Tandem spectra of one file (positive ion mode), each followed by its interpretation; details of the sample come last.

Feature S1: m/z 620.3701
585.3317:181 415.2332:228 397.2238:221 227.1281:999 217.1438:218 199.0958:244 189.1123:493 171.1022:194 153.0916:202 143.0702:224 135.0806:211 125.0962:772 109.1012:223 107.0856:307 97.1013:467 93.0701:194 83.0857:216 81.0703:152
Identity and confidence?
Neutral losses: H2O + NH3 to 585.3317. Fragments with one fitting formula: 153.0916 C9H13O2+, 143.0702 C7H11O3+, 135.0806 C9H11O+, 125.0962 C8H13O+, 109.1012 C8H13+, 107.0856 C8H11+, 97.1013 C7H13+, 83.0857 C6H11+. Candidate ion formulas, none certain: C36H50N3O6+ (95% of fragment height). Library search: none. Elutes at 5.7 min.

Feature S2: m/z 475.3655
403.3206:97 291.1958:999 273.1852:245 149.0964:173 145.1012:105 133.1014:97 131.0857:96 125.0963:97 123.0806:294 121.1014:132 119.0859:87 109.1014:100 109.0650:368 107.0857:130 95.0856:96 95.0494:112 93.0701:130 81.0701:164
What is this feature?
Fragments with one fitting formula: 149.0964 C10H13O+, 123.0806 C8H11O+, 121.1014 C9H13+, 109.0650 C7H9O+, 107.0857 C8H11+, 95.0494 C6H7O+, 93.0701 C7H9+, 81.0701 C6H9+. Candidate ion formulas, none certain: C27H47N4O3+ (100% of fragment height). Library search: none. Elutes at 5.7 min.

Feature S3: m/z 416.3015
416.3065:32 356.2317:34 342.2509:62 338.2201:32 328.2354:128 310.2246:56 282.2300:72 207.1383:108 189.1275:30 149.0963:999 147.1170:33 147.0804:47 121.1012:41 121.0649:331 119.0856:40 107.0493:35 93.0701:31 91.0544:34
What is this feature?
Ion C22H42NO6+, likely [M+NH4]+ of C22H38O6; structure open. A better scan would help confirm this. Elutes at 5.7 min.

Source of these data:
Source given for the study: Homo sapiens
Mass spectrometer: Q Exactive
Study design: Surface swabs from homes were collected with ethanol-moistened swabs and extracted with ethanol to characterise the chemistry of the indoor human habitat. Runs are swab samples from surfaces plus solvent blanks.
Sample metadata: material: surface swab; setting: house; extract: ethanol
Project: Homechem LCMS data
Accession: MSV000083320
